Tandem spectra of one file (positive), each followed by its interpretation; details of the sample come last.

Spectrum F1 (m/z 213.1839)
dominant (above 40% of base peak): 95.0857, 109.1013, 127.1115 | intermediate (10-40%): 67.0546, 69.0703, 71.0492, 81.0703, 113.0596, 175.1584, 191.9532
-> Ion C13H25O2+, likely [M+H]+ of C13H24O2; structure open. Estimated probability 0.88. Elutes at 9.0 min.
Assigned peaks: 67.0546: C5H7+ (loss of C8H18O2) | 69.0703: C5H9+ (loss of C8H16O2) | 71.0492: C4H7O+ (loss of C9H18O) | 81.0703: C6H9+ (loss of C7H16O2) | 95.0857: C7H11+ (loss of C6H14O2) | 109.1013: C8H13+ (loss of C5H12O2) | 113.0596: C6H9O2+ (loss of C7H16) | 127.1115: C8H15O+ (loss of C5H10O)

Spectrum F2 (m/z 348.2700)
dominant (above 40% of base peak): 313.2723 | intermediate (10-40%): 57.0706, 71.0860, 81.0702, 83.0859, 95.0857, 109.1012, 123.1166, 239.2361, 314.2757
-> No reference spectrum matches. No confident formula. Small ions: 123.1166 C9H15+, 109.1012 C8H13+, 95.0857 C7H11+, 83.0859 C6H11+, 81.0702 C6H9+, 71.0860 C5H11+, 57.0706 C4H9+. Elutes at 11.4 min.

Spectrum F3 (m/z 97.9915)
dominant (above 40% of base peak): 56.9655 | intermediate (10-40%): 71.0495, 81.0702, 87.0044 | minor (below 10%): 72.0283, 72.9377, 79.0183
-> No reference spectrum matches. No confident formula. Elutes at 1.7 min.

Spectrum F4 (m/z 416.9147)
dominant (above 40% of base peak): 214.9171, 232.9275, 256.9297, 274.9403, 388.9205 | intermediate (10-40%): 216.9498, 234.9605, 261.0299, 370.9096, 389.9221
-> Likely inorganic or metal-containing ion. Estimated probability 0.80. Elutes at 1.1 min.

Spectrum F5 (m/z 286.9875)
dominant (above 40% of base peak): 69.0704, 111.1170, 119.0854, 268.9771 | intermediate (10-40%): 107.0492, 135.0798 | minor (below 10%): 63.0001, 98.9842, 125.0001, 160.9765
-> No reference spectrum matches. Formula candidates: C9H13BrNaO4+ (score 0.34, explains 66%). Neutral losses: H2O to 268.9771. Small ions: 69.0704 C5H9+. Elutes at 3.0 min.

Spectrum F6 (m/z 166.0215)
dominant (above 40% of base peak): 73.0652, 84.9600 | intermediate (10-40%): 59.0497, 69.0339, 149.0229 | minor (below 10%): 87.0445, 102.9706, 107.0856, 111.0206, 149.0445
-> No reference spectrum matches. No confident formula. Elutes at 1.6 min.

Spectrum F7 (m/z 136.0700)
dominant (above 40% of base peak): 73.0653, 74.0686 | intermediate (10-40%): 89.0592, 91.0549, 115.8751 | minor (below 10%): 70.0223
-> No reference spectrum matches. No confident formula. Elutes at 13.0 min.

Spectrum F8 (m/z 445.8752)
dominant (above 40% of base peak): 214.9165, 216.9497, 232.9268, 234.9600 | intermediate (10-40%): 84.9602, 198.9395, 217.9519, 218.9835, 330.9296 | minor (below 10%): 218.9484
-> Likely inorganic or metal-containing ion. Estimated probability 0.80. Elutes at 1.2 min.

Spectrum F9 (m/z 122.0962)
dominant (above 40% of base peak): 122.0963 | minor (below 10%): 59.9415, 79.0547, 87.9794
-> The ion is C8H12N+. Elutes at 12.0 min.

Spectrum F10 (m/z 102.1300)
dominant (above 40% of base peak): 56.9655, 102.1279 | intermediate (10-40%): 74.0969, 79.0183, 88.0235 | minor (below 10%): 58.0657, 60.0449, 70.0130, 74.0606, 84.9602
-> Ion C6H16N+, likely [M+H]+ of C6H15N; structure open. Elutes at 14.9 min.

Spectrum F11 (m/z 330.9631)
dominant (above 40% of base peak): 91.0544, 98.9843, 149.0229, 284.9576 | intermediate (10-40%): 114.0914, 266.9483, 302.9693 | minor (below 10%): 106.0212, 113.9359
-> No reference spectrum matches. No confident formula. Neutral losses: CO to 302.9693, CH2O2 to 284.9576, CH2O2 + H2O to 266.9483. Small ions: 91.0544 C7H7+. Often a marker: 91.0544 (benzyl or tropylium); isomers are possible. Elutes at 2.2 min.

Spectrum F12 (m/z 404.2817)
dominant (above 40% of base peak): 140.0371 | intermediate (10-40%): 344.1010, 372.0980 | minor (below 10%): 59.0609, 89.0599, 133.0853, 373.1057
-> Tentatively 2-[methyl-[(Z)-octadec-9-enoyl]amino]ethanesulfonic acid, CCCCCCCCC=CCCCCCCCC(=O)N(C)CCS(=O)(=O)O or a related isomer (C21H41NO4S, [M+H]+). Likely class: Fatty Acyls. Estimated probability 0.51. Elutes at 10.3 min.
Structure candidates for C21H41NO4S [M+H]+, most likely first: 2-[methyl-[(Z)-octadec-9-enoyl]amino]ethanesulfonic acid, CCCCCCCCC=CCCCCCCCC(=O)N(C)CCS(=O)(=O)O: 43% | something else: 57%
Assigned peaks: 140.0371: C3H10NO3S+

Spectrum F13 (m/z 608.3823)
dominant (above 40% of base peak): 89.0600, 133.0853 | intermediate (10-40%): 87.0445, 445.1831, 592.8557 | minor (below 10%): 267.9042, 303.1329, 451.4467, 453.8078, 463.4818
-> Likely HO-PEG13-OH, OCCOCCOCCOCCOCCOCCOCCOCCOCCOCCOCCOCCOCCO (C26H54O14, [M+NH4]+). Likely class: Organooxygen compounds. Estimated probability 0.75. Elutes at 7.4 min.
Structure candidates for C26H54O14 [M+NH4]+, most likely first: HO-PEG13-OH, OCCOCCOCCOCCOCCOCCOCCOCCOCCOCCOCCOCCOCCO: 75% | something else: 25%
Assigned peaks: 87.0445: C4H7O2+ | 89.0600: C4H9O2+ | 133.0853: C6H13O3+

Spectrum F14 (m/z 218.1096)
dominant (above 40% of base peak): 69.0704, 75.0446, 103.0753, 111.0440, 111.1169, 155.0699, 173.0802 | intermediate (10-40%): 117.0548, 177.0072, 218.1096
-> Ion C10H17O5+, likely [M+H]+ of C10H16O5; structure open. The selected precursor is its M+1 isotope peak. Estimated probability 0.72. Elutes at 8.6 min.

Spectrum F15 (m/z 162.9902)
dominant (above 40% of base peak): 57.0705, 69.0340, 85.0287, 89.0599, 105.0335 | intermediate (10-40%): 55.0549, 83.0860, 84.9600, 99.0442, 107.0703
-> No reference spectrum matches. No confident formula. Elutes at 1.6 min.

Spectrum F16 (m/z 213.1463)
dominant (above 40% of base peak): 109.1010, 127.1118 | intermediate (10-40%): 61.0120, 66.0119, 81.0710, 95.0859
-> Ion C12H21O3+, likely [M+H]+ of C12H20O3; structure open. Estimated probability 0.78. Elutes at 10.6 min.
Assigned peaks: 81.0710: C6H9+ (loss of C6H12O3) | 95.0859: C7H11+ (loss of C5H10O3) | 109.1010: C8H13+ (loss of C4H8O3) | 127.1118: C8H15O+ (loss of C4H6O2)

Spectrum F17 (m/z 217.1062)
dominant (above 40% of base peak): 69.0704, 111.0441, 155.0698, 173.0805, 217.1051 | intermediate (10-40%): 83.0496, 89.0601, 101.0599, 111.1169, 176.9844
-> Ion C10H17O5+, likely [M+H]+ of C10H16O5; structure open. Estimated probability 0.86. Elutes at 15.0 min.
Structure candidates, most likely first: Lactone G (AA-DEG), O=C1CCCCC(=O)OCCOCCO1 as [M+H]+: 30% | bis(2-hydroxyethyl) hexanedioate, O=C(CCCCC(=O)OCCO)OCCO as [M+H-H2O]+: 10% | 6-[2-(2-hydroxyethoxy)ethoxy]-6-oxohexanoic acid, O=C(O)CCCCC(=O)OCCOCCO as [M+H-H2O]+: 3% | something else: 57%
Assigned peaks: 69.0704: C5H9+ (loss of C5H8O5) | 83.0496: C5H7O+ (loss of C5H10O4) | 89.0601: C4H9O2+ (loss of C6H8O3) | 101.0599: C5H9O2+ (loss of C5H8O3) | 111.0441: C6H7O2+ (loss of C4H10O3) | 111.1169: C8H15+ (loss of C2H2O5) | 155.0698: C8H11O3+ (loss of C2H6O2) | 173.0805: C8H13O4+ (loss of C2H4O) | 217.1051: C10H17O5+ precursor

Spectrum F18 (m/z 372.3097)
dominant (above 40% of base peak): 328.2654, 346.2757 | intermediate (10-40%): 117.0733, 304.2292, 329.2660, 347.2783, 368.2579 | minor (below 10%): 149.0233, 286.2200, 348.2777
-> Tentative composition C21H42NO4+. Some main peaks are unassigned, so the spectrum may be mixed. Elutes at 10.9 min.

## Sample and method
Listed for the study as a whole: Bacteria, Fungi
Acquired on: Q Exactive Plus
Study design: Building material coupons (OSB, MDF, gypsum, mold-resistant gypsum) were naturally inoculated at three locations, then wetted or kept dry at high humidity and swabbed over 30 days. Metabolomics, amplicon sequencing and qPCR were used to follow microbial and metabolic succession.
Material: building material coupon swab
Setting: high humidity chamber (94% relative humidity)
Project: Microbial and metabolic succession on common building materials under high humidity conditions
Keywords: metabolomics, built environment
